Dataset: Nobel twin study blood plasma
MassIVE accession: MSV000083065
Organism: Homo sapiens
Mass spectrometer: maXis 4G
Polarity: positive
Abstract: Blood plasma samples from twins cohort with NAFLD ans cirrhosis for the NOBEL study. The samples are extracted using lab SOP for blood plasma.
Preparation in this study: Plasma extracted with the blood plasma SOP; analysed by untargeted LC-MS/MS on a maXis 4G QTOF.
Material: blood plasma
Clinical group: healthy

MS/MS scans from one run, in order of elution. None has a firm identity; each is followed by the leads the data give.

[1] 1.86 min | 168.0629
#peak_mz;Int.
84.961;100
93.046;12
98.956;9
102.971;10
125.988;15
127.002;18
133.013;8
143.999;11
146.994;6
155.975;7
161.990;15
Ion formula probably C6H11NNaO3+. Another ion of the same compound would help confirm this. Much of the strong signal is not assigned to this ion.

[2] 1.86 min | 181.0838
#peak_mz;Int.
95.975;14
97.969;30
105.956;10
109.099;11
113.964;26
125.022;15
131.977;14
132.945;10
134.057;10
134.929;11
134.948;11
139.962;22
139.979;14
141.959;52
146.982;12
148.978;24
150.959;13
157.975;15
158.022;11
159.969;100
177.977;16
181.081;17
Reads as inorganic or metal-containing ion. (p = 0.80)

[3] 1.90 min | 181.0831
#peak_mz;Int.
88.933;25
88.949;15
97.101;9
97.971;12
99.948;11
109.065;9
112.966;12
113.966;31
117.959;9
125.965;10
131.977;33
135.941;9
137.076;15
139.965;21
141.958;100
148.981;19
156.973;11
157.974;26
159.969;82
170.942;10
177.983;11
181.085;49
Reads as inorganic or metal-containing ion. (p = 0.80)

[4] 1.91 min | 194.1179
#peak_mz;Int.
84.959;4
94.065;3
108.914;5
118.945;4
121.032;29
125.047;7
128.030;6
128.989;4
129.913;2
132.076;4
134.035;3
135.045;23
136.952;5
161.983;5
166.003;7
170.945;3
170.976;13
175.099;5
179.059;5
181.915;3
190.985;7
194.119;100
Neutral losses: C3H9N to 135.045.

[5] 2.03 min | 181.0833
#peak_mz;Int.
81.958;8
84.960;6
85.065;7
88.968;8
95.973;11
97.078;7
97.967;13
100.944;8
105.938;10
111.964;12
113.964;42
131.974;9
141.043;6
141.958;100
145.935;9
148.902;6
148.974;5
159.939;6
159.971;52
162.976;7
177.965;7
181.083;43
Reads as inorganic or metal-containing ion. (p = 0.80)

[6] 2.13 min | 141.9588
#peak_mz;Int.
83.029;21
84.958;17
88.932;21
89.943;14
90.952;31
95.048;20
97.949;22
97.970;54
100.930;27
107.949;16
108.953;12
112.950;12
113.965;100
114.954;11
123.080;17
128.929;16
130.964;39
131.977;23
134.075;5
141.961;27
Reads as inorganic or metal-containing ion. (p = 0.80)

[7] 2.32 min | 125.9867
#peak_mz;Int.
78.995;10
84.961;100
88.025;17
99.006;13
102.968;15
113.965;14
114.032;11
Reads as inorganic or metal-containing ion. (p = 0.80)

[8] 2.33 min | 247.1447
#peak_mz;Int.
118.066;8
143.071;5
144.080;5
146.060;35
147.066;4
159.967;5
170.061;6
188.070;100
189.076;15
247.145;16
Composition C14H19N2O2+; not identified further. A better scan would help confirm this. (p = 0.97).
Annotated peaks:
  247.145 precursor
  188.070 C11H10NO2+ (C3H9N lost)
  170.061 C11H8NO+ (C3H11NO lost)
  146.060 C9H8NO+
  118.066 C8H8N+

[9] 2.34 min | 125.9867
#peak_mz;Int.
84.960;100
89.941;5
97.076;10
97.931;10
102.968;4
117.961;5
Reads as inorganic or metal-containing ion. (p = 0.80)

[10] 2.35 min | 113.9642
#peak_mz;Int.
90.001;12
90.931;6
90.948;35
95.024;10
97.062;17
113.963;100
Likely iron adduct ion: FeC2H4NO+. A better scan would help confirm this. (p = 0.94)

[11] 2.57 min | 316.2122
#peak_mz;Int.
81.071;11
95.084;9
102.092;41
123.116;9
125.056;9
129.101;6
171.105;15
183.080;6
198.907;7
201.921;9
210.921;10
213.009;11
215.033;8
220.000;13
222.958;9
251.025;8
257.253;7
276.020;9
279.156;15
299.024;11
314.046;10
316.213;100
Ion formula probably C16H30NO5+. A better scan would help confirm this.

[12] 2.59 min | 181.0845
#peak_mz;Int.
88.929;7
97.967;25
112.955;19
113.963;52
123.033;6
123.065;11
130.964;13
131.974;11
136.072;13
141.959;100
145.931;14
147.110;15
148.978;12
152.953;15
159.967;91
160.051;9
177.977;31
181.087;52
Reads as inorganic or metal-containing ion. A better scan would help confirm this. (p = 0.72)

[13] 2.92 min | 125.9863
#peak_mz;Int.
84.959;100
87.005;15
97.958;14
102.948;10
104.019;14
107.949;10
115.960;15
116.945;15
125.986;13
Reads as inorganic or metal-containing ion. (p = 0.80)

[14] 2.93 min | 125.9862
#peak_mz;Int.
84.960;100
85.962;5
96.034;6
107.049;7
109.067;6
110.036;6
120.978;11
Reads as inorganic or metal-containing ion. A better scan would help confirm this. (p = 0.78)

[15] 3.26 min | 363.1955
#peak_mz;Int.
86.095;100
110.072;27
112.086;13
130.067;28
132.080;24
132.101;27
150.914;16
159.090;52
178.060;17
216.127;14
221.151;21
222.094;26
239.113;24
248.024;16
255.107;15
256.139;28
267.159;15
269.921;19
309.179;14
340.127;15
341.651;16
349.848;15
No annotation.

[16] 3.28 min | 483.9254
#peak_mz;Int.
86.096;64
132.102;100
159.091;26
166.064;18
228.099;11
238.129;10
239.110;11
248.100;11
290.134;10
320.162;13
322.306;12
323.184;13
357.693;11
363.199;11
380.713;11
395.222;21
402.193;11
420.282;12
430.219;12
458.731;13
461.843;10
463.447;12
Unassigned.

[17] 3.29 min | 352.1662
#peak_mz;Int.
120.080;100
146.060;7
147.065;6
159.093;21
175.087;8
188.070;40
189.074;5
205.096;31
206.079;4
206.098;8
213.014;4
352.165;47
Tentatively H-phe-trp-oh, NC(Cc1ccccc1)C(=O)NC(Cc1c[nH]c2ccccc12)C(=O)O or a related isomer (C20H21N3O3, [M+H]+). A better scan would help confirm this. (p = 0.69).
Annotated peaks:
  352.165 precursor
  205.096 C11H13N2O2+
  188.070 C11H10NO2+
  175.087 C10H11N2O+
  146.060 C9H8NO+
  120.080 C8H10N+
Possible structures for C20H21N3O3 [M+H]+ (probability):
  H-phe-trp-oh, NC(Cc1ccccc1)C(=O)NC(Cc1c[nH]c2ccccc12)C(=O)O 0.43
  something else 0.57

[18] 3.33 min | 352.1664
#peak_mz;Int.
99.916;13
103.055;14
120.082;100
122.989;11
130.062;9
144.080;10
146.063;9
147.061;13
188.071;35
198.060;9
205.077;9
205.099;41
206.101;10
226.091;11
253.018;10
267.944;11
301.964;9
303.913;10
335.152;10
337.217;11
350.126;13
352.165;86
Tentatively H-phe-trp-oh, NC(Cc1ccccc1)C(=O)NC(Cc1c[nH]c2ccccc12)C(=O)O or a related isomer (C20H21N3O3, [M+H]+). (p = 0.58).
Annotated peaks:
  352.165 precursor
  188.071 C11H10NO2+
  144.080 C10H10N+
  120.082 C8H10N+
  103.055 C8H7+
Possible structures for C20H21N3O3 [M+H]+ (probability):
  H-phe-trp-oh, NC(Cc1ccccc1)C(=O)NC(Cc1c[nH]c2ccccc12)C(=O)O 0.33
  something else 0.67

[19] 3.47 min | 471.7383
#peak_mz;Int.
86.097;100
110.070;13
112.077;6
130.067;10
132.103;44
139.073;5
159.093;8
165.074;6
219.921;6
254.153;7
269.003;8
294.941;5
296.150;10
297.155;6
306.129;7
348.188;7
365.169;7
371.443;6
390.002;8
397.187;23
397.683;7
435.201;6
Unknown.

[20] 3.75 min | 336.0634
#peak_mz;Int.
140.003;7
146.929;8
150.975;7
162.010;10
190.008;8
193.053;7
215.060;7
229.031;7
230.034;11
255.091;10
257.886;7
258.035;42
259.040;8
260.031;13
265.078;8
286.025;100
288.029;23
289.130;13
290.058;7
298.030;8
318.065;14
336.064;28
Ion formula probably C16H15ClNO5+. A better scan would help confirm this.

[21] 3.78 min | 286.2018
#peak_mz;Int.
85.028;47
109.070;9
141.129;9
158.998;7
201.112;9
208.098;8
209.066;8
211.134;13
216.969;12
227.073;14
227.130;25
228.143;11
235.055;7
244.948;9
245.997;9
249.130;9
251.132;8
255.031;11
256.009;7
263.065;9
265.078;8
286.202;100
Ion formula probably C15H28NO4+.

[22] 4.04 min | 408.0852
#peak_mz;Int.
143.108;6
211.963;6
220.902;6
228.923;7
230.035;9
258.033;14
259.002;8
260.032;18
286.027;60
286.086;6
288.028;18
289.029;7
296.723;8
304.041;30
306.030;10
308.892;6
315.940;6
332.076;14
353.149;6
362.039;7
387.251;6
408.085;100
Tentatively CCOC(=O)c1c(COCC(=O)O)nc(C)c(C(=O)O)c1-c1ccccc1Cl (C19H18ClNO7, [M+H]+). (p = 0.68).
Annotated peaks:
  408.085 precursor
  332.076 C16H14NO7+ (C3H5Cl lost)
  306.030 C18H9ClNO2+
  288.028 C11H11ClNO6+
  286.027 C15H9ClNO3+
  260.032 C10H11ClNO5+
  259.002 C10H8ClO6+
  258.033 C14H9ClNO2+
Possible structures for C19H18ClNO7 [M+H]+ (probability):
  CCOC(=O)c1c(COCC(=O)O)nc(C)c(C(=O)O)c1-c1ccccc1Cl 0.68
  something else 0.32
